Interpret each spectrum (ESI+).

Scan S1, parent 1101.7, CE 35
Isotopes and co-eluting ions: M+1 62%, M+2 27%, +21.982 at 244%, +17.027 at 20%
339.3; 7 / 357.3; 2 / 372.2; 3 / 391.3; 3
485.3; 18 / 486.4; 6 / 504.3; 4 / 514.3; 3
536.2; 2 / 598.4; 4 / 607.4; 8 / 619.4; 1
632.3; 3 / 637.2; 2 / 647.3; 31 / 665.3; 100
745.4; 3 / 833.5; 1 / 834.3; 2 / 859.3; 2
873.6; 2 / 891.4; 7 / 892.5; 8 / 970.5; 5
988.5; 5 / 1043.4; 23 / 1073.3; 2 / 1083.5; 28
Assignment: [M+H]+ of C60H92N8O11; a weak lead is Aureobasidin A, CCC(C)C1NC(=O)C2CCCN2C(=O)C(Cc2ccccc2)N(C)C(=O)C(Cc2ccccc2)NC(=O)C(C(C)C)N(C)C(=O)C(C(C)CC)OC(=O)C(C(C)(C)O)N(C)C(=O)C(CC(C)C)NC(=O)C(C(C)C)N(C)C1=O or something close to it. RT = 5.6 min.
Possible structures for C60H92N8O11 [M+H]+ (probability): 0.56 Aureobasidin A, CCC(C)C1NC(=O)C2CCCN2C(=O)C(Cc2ccccc2)N(C)C(=O)C(Cc2ccccc2)NC(=O)C(C(C)C)N(C)C(=O)C(C(C)CC)OC(=O)C(C(C)(C)O)N(C)C(=O)C(CC(C)C)NC(=O)C(C(C)C)N(C)C1=O; 0.44 none of these

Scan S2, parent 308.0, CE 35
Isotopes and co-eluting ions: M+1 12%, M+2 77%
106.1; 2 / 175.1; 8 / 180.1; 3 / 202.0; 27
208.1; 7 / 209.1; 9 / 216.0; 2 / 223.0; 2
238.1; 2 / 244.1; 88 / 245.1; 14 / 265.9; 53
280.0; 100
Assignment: Likely inorganic or metal-containing ion. A better scan would help confirm this. RT = 5.6 min

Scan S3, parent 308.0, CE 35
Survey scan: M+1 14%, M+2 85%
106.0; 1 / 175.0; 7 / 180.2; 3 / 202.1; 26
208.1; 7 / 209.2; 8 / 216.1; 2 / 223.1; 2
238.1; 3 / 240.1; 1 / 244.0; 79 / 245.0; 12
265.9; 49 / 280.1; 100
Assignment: Likely inorganic or metal-containing ion. A better scan would help confirm this. RT = 5.6 min

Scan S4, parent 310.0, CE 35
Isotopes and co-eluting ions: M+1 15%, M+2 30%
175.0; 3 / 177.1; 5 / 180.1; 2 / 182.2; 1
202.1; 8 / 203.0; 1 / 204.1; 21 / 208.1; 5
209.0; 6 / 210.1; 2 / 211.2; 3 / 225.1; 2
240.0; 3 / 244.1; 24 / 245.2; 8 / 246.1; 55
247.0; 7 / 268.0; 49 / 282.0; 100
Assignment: Likely inorganic or metal-containing ion. A better scan would help confirm this. RT = 5.6 min

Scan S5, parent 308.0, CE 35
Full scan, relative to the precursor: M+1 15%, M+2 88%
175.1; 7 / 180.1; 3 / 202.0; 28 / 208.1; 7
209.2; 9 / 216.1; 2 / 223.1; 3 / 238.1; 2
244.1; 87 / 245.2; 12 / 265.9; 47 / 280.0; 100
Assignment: Likely inorganic or metal-containing ion. A better scan would help confirm this. RT = 5.6 min

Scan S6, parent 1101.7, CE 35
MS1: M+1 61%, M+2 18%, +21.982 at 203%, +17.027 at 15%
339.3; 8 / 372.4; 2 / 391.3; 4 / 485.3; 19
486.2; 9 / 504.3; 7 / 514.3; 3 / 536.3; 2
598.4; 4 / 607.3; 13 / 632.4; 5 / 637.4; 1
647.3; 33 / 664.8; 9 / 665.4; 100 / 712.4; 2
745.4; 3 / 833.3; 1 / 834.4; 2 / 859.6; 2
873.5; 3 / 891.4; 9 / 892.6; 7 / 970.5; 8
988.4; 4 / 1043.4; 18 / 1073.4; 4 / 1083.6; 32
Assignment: [M+H]+ of C60H92N8O11; a weak lead is Aureobasidin A, CCC(C)C1NC(=O)C2CCCN2C(=O)C(Cc2ccccc2)N(C)C(=O)C(Cc2ccccc2)NC(=O)C(C(C)C)N(C)C(=O)C(C(C)CC)OC(=O)C(C(C)(C)O)N(C)C(=O)C(CC(C)C)NC(=O)C(C(C)C)N(C)C1=O or something close to it. RT = 5.7 min.
Possible structures for C60H92N8O11 [M+H]+ (probability): 0.56 Aureobasidin A, CCC(C)C1NC(=O)C2CCCN2C(=O)C(Cc2ccccc2)N(C)C(=O)C(Cc2ccccc2)NC(=O)C(C(C)C)N(C)C(=O)C(C(C)CC)OC(=O)C(C(C)(C)O)N(C)C(=O)C(CC(C)C)NC(=O)C(C(C)C)N(C)C1=O; 0.44 none of these

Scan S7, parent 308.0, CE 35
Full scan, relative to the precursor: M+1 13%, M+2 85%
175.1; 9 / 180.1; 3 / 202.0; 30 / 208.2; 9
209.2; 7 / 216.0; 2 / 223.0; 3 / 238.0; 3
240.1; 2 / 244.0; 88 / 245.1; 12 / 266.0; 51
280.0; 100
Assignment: Likely inorganic or metal-containing ion. A better scan would help confirm this. RT = 5.7 min

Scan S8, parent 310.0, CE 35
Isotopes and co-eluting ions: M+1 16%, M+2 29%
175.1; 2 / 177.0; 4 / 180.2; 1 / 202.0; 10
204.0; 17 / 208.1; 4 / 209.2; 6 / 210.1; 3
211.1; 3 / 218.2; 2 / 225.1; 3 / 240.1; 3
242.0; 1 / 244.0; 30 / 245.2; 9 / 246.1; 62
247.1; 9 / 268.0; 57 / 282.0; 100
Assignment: Likely inorganic or metal-containing ion. A better scan would help confirm this. RT = 5.7 min

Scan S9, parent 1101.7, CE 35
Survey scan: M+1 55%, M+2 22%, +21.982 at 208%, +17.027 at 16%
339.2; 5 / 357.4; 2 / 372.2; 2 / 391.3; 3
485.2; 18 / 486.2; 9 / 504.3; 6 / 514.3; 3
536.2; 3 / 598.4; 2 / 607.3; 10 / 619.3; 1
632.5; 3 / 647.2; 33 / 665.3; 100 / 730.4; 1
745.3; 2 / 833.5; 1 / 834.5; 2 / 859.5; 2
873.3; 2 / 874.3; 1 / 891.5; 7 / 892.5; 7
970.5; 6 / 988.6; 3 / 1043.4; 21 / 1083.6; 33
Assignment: [M+H]+ of C60H92N8O11; a weak lead is Aureobasidin A, CCC(C)C1NC(=O)C2CCCN2C(=O)C(Cc2ccccc2)N(C)C(=O)C(Cc2ccccc2)NC(=O)C(C(C)C)N(C)C(=O)C(C(C)CC)OC(=O)C(C(C)(C)O)N(C)C(=O)C(CC(C)C)NC(=O)C(C(C)C)N(C)C1=O or something close to it. RT = 5.7 min

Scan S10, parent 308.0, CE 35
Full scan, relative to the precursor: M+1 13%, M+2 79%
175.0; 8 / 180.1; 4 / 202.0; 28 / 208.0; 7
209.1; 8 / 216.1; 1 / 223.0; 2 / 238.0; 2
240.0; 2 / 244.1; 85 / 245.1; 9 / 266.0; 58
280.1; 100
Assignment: Likely inorganic or metal-containing ion. A better scan would help confirm this. RT = 5.7 min

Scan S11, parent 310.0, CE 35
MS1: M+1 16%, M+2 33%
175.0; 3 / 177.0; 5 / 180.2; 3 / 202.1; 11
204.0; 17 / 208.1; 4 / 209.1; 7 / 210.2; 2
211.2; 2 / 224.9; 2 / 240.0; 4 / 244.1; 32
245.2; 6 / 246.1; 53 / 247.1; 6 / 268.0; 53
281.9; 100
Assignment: Likely inorganic or metal-containing ion. A better scan would help confirm this. RT = 5.7 min

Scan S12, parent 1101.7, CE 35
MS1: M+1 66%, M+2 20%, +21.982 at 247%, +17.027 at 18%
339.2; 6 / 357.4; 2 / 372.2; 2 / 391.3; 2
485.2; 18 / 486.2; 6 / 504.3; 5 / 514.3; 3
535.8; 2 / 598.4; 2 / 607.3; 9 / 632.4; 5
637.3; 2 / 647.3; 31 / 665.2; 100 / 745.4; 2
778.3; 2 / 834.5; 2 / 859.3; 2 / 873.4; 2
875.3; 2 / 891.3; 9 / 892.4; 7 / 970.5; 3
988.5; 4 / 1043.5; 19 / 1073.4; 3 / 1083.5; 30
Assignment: [M+H]+ of C60H92N8O11; a weak lead is Aureobasidin A, CCC(C)C1NC(=O)C2CCCN2C(=O)C(Cc2ccccc2)N(C)C(=O)C(Cc2ccccc2)NC(=O)C(C(C)C)N(C)C(=O)C(C(C)CC)OC(=O)C(C(C)(C)O)N(C)C(=O)C(CC(C)C)NC(=O)C(C(C)C)N(C)C1=O or something close to it. RT = 5.7 min

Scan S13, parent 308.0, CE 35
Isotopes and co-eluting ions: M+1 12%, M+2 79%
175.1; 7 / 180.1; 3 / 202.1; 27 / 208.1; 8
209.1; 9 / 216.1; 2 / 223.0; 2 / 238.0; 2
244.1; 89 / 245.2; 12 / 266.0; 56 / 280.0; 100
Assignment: Likely inorganic or metal-containing ion. A better scan would help confirm this. RT = 5.7 min

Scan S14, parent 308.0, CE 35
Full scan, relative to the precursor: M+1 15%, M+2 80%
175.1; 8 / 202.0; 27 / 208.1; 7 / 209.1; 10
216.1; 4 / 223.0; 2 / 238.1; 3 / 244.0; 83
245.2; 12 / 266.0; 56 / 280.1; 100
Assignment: Likely inorganic or metal-containing ion. A better scan would help confirm this. RT = 5.8 min

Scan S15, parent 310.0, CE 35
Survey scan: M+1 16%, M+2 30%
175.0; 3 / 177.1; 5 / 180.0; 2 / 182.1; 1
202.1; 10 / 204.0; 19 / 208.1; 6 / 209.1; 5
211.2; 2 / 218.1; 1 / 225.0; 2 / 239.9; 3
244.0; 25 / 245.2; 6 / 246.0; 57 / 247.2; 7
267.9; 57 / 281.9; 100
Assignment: Likely inorganic or metal-containing ion. A better scan would help confirm this. RT = 5.8 min

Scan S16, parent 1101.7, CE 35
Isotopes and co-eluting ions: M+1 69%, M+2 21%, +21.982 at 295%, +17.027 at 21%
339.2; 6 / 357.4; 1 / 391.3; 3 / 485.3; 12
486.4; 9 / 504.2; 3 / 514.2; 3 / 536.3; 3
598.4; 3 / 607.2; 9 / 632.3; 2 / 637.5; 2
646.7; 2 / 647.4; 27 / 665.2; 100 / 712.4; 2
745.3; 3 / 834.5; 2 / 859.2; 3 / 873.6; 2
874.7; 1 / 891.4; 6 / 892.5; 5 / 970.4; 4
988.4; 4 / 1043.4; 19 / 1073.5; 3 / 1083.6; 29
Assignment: [M+H]+ of C60H92N8O11; a weak lead is Aureobasidin A, CCC(C)C1NC(=O)C2CCCN2C(=O)C(Cc2ccccc2)N(C)C(=O)C(Cc2ccccc2)NC(=O)C(C(C)C)N(C)C(=O)C(C(C)CC)OC(=O)C(C(C)(C)O)N(C)C(=O)C(CC(C)C)NC(=O)C(C(C)C)N(C)C1=O or something close to it. RT = 5.8 min

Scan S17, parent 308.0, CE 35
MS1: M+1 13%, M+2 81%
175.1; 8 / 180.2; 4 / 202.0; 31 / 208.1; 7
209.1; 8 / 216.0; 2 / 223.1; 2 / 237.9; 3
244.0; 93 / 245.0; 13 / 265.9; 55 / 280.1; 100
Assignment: Likely inorganic or metal-containing ion. A better scan would help confirm this. RT = 5.8 min

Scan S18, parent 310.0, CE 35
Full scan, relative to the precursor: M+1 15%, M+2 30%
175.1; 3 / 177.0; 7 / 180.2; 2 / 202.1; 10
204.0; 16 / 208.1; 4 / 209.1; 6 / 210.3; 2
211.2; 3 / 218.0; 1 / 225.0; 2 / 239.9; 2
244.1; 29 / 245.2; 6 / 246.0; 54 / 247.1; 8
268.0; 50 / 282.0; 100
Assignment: Likely inorganic or metal-containing ion. A better scan would help confirm this. RT = 5.8 min

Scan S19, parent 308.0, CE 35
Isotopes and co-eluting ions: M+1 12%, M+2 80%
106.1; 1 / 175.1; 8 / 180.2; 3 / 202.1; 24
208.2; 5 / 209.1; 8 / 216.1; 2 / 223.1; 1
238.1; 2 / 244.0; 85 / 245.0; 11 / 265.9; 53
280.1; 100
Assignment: Likely inorganic or metal-containing ion. A better scan would help confirm this. RT = 5.8 min

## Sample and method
Species named by the depositors: Brassica oleracea var. capitata
MS platform: LTQ-FT (Thermo Fisher Scientific)
Sample: tissue: leaf; organism: Brassica oleracea var. capitata; cultivar: T-767
Project: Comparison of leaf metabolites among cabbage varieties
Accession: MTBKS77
